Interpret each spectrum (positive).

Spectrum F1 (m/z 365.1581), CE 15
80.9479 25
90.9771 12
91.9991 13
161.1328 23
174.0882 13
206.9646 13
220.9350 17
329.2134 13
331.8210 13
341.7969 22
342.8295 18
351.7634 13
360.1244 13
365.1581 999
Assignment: Ion formula C14H30KO8+; adduct and structure open. This ion alone may not settle the call.

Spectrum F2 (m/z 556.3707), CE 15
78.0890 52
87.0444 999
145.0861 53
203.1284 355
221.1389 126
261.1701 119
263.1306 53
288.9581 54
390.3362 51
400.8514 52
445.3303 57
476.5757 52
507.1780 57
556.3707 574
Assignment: Ranked ion formulas (unconfirmed): C26H54NO11+ (55% of fragment height). Fragments with one fitting formula: 145.0861 C7H13O3+, 87.0444 C4H7O2+.

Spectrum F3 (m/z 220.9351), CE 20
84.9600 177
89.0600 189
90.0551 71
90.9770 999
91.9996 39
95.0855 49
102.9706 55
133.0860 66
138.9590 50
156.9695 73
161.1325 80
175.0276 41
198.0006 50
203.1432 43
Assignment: Unassigned.

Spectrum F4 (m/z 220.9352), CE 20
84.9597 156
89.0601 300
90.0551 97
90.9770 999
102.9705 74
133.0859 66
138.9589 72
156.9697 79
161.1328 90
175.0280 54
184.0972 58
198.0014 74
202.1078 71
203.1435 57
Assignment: No annotation.

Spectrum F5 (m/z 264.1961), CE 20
58.0654 999 C3H8N+
158.8887 33
206.7629 32
208.0147 33
221.2301 31
258.9958 47
259.8819 59
264.1960 212 precursor
Assignment: [M+H]+ of C16H25NO2; best candidate, uncertain: Tramadol, COc1cccc(C2(O)CCCCC2CN(C)C)c1. A better scan would help confirm this. Confidence 0.52.
Ranked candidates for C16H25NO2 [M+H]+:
- Tramadol, COc1cccc(C2(O)CCCCC2CN(C)C)c1: 0.52
- CC1CCCC(CN(C)C)C1(O)c1cccc(O)c1: 0.11
- Desvenlafaxine, CN(C)CC(c1ccc(O)cc1)C1(O)CCCCC1: 0.10
- CC1CCC(CN(C)C)C(O)(c2cccc(O)c2)C1: 0.03
- other: 0.24

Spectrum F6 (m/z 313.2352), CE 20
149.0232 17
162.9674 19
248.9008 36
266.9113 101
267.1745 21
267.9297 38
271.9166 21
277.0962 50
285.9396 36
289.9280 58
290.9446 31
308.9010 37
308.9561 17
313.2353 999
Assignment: No annotation.

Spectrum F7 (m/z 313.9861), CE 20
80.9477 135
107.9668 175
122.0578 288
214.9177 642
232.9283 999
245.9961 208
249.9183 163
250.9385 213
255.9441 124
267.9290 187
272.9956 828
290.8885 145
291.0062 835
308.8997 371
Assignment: Reads as inorganic or metal-containing ion. Confidence 0.80.

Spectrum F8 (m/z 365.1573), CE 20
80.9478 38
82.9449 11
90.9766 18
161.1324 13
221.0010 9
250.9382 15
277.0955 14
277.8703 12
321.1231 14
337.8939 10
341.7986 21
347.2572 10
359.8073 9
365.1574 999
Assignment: Ion formula C14H30KO8+; adduct and structure open. This ion alone may not settle the call.

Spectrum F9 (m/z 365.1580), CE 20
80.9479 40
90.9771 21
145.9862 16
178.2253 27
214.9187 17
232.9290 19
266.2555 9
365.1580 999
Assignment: Ion formula C14H30KO8+; adduct and structure open. This ion alone may not settle the call.

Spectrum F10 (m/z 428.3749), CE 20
80.9478 44
82.9450 26
90.9766 73
107.9670 30
124.8422 35
220.9347 120
232.9278 35
239.9061 39
288.9217 89
309.2789 623 C20H37O2+
323.1205 56
341.1302 120
359.9549 25
428.3734 999 precursor
Assignment: Likely formula C25H50NO4 ([M]+, ion C25H50NO4+). A better scan would help confirm this. Confidence 0.74.

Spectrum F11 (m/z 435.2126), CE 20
80.9479 48
107.9668 34
220.9348 35
228.9982 330
230.9939 126
247.0018 33
321.1439 999 C12H27NaO6P+
377.0805 51
435.2123 178 precursor
Assignment: Likely formula C18H37O8P ([M+Na]+, ion C18H37NaO8P+). Class: Organic phosphoric acids and derivatives. A better scan would help confirm this. Confidence 0.91.
Ranked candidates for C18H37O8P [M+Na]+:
- bis(2-butoxyethyl) 2-(4-oxobutoxy)ethyl phosphate, CCCCOCCOP(=O)(OCCOCCCC)OCCOCCCC=O: 0.10
- CCCCOCCOP(=O)(OCCOCCCC)OCCOC(=O)CCC (in silico): 0.07
- other: 0.83

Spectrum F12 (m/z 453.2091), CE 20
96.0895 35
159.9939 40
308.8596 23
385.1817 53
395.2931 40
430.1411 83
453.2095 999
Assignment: Tentative composition C18H38KO10+. This ion alone may not settle the call.

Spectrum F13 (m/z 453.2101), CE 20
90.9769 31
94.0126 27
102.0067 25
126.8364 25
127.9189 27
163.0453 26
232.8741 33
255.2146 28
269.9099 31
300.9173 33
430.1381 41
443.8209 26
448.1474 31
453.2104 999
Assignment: Ion formula C18H38KO10+; adduct and structure open. This ion alone may not settle the call.

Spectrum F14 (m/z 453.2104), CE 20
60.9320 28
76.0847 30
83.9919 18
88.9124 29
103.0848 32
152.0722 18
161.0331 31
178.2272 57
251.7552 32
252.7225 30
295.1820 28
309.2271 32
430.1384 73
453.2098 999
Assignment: Ion formula C18H38KO10+; adduct and structure open. This ion alone may not settle the call.

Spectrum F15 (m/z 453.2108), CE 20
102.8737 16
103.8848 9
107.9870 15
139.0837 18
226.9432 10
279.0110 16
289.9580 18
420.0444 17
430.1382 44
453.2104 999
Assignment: Ion formula C18H38KO10+; adduct and structure open. This ion alone may not settle the call.

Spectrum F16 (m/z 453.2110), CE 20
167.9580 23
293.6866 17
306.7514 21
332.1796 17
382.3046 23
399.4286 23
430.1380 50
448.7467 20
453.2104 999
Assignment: Tentative composition C18H38KO10+. This ion alone may not settle the call.

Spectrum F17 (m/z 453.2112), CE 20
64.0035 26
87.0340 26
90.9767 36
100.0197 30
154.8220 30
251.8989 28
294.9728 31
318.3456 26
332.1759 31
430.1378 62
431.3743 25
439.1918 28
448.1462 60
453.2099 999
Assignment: Tentative composition C18H38KO10+. This ion alone may not settle the call.

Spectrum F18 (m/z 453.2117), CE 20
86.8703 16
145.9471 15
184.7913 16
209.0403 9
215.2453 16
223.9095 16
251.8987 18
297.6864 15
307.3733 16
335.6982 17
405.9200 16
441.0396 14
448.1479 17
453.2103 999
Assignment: Tentative composition C18H38KO10+. This ion alone may not settle the call.

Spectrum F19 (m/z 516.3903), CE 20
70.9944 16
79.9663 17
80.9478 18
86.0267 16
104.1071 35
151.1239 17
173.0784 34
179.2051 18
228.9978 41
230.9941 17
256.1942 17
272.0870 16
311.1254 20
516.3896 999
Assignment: Tentative composition C28H54NO7+. A better scan would help confirm this.

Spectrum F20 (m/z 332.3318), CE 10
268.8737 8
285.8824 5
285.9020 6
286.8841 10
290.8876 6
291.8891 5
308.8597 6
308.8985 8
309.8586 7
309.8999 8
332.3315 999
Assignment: Ion formula C23H42N+; adduct and structure open. A better scan would help confirm this.

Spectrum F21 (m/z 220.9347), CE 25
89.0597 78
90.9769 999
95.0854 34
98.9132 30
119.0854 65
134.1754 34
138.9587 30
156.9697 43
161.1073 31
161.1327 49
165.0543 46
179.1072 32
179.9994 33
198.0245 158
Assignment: Not annotated.

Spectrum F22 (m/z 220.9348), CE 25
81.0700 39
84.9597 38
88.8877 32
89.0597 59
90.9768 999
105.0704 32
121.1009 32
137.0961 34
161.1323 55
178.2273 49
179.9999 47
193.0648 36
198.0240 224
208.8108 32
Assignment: Unassigned.

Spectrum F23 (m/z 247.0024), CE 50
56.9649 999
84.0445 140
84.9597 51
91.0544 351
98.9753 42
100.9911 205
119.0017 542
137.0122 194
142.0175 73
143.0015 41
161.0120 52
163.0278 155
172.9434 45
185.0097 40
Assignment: Likely calcium adduct ion: CaC9H7N2O4+. Confidence 0.53.

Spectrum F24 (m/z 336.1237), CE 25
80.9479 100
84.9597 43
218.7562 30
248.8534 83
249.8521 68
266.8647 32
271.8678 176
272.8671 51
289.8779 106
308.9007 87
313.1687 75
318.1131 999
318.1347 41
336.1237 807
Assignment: Ranked ion formulas (unconfirmed): C20H18NO4+ (24% of fragment height). Neutral losses: H2O to 318.1131.

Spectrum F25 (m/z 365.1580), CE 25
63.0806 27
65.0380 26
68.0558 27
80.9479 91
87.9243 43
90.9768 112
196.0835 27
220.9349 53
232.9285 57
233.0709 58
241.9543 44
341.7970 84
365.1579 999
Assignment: Ion formula C14H30KO8+; adduct and structure open. This ion alone may not settle the call.

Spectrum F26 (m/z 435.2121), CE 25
80.9479 65
90.9767 46
115.0754 52 C6H11O2+
146.9818 93 C2H5NaO4P+
220.9349 35
221.0550 42 C6H15NaO5P+
228.9981 522
229.9956 72
230.9936 86
321.1438 999 C12H27NaO6P+
435.2125 48 precursor
Assignment: Likely formula C18H37O8P ([M+Na]+, ion C18H37NaO8P+). Class: Organic phosphoric acids and derivatives. A better scan would help confirm this. Confidence 0.90.
Ranked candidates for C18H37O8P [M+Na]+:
- bis(2-butoxyethyl) 2-(4-oxobutoxy)ethyl phosphate, CCCCOCCOP(=O)(OCCOCCCC)OCCOCCCC=O: 0.10
- CCCCOCCOP(=O)(OCCOCCCC)OCCOC(=O)CCC (in silico): 0.07
- other: 0.83

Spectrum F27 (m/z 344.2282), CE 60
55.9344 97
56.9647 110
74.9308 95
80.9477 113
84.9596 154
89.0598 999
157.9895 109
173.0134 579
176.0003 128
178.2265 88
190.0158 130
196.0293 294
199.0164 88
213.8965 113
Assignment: Ion formula C14H34NO8+; adduct and structure open. This ion alone may not settle the call. Some main peaks are unassigned, so the spectrum may be mixed.

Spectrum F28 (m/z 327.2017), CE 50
80.9478 99
84.9597 93
87.0440 60 C4H7O2+
89.0599 999 C4H9O2+
95.0492 182 C6H7O+
98.9841 70
152.0622 140
153.0698 106 C12H9+
190.8520 112
233.0358 86
234.8999 68
251.0465 63
252.9099 157
310.3108 65
Assignment: [M+H]+ of C14H30O8; best candidate, uncertain: heptaethylene glycol, OCCOCCOCCOCCOCCOCCOCCO. Class: Organooxygen compounds. Confidence 0.60.
Ranked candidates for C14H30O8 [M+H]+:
- heptaethylene glycol, OCCOCCOCCOCCOCCOCCOCCO: 0.60
- other: 0.40

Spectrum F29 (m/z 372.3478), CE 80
53.0022 157 C3HO+
55.0543 173 C4H7+
56.9650 405
57.0700 999 C4H9+
67.0542 141 C5H7+
71.0855 176 C5H11+
73.0284 100 C3H5O2+
75.0262 290
81.0699 149 C6H9+
84.9599 621
93.0368 341
95.0854 108 C7H11+
102.9704 105
158.9276 100
Assignment: Tentative composition C22H46NO3+. Confidence 0.63.

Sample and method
Species named by the depositors: Homo sapiens
Dataset: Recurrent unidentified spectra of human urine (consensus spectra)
